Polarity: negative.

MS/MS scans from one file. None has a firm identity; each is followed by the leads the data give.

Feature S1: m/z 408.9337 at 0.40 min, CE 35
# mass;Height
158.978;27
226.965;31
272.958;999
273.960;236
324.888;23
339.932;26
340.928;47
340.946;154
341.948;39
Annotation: Likely inorganic or metal-containing ion. (p = 0.80)

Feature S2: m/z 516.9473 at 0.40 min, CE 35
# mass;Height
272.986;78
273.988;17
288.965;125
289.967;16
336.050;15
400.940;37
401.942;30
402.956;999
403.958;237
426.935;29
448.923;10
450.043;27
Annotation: Likely inorganic or metal-containing ion. (p = 0.65)

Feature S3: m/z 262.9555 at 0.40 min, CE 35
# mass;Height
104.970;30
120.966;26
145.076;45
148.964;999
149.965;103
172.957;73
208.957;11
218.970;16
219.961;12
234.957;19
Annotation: Likely inorganic or metal-containing ion. (p = 0.65)

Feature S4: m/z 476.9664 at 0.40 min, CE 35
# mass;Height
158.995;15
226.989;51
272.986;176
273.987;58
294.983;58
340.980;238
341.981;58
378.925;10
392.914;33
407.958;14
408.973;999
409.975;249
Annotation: Likely inorganic or metal-containing ion. (p = 0.65)

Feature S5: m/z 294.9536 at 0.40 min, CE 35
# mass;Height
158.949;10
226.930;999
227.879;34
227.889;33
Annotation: Likely inorganic or metal-containing ion. (p = 0.65)

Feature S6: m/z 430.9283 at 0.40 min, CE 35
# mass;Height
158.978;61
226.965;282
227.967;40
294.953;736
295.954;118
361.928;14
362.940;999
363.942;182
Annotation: Likely inorganic or metal-containing ion. (p = 0.80)

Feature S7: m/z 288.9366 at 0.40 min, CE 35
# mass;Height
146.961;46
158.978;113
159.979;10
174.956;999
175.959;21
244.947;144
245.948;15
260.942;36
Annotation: Likely inorganic or metal-containing ion. (p = 0.80)

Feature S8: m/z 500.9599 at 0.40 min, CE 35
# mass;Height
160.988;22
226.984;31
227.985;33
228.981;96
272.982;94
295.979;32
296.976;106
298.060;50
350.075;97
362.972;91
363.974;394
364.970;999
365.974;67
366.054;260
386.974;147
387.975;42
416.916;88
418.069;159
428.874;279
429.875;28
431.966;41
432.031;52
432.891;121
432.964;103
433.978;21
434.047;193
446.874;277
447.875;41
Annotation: Likely inorganic or metal-containing ion. (p = 0.65)

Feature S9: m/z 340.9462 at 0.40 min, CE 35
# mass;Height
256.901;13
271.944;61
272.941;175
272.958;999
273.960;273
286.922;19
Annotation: Likely inorganic or metal-containing ion. (p = 0.80)

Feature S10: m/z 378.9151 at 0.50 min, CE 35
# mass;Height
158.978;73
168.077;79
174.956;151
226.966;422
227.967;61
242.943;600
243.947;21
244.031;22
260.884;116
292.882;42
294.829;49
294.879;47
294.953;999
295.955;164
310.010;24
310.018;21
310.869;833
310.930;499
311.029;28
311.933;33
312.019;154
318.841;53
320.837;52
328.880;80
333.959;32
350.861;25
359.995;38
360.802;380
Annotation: Likely inorganic or metal-containing ion. (p = 0.80)

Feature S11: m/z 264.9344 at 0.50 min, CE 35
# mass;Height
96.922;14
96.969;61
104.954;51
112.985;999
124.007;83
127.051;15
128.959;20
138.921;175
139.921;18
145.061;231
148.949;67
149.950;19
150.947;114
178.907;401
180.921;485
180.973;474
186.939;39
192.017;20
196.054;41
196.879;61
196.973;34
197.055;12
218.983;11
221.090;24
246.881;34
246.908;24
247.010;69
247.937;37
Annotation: Likely inorganic or metal-containing ion. (p = 0.65)

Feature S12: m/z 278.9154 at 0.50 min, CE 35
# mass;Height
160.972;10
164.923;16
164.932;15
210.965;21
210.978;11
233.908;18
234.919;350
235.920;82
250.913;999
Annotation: Likely inorganic or metal-containing ion. (p = 0.65)

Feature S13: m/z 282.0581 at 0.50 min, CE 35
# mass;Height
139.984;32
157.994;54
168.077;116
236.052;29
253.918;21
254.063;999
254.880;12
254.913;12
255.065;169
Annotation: Best ion formula, uncertain: C16H9FNO3-. (p = 0.69).
Possible structures for C16H10FNO3 [M-H]- (probability): 6-(2-fluorophenyl)-5H-[1,3]dioxolo[4,5-g]quinolin-8-one, O=c1cc(-c2ccccc2F)[nH]c2cc3c(cc12)OCO3 0.43 | 6-(3-fluorophenyl)-5H-[1,3]dioxolo[4,5-g]quinolin-8-one, O=c1cc(-c2cccc(F)c2)[nH]c2cc3c(cc12)OCO3 0.03 | something else 0.54
Peaks: 254.063: C15H9FNO2- loss of CO

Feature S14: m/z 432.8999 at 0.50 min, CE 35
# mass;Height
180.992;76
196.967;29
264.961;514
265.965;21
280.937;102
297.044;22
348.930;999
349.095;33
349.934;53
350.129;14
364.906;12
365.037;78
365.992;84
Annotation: Likely inorganic or metal-containing ion. (p = 0.65)

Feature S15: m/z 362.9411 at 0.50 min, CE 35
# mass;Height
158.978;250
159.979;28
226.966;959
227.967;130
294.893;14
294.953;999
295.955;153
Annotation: Likely inorganic or metal-containing ion. (p = 0.65)
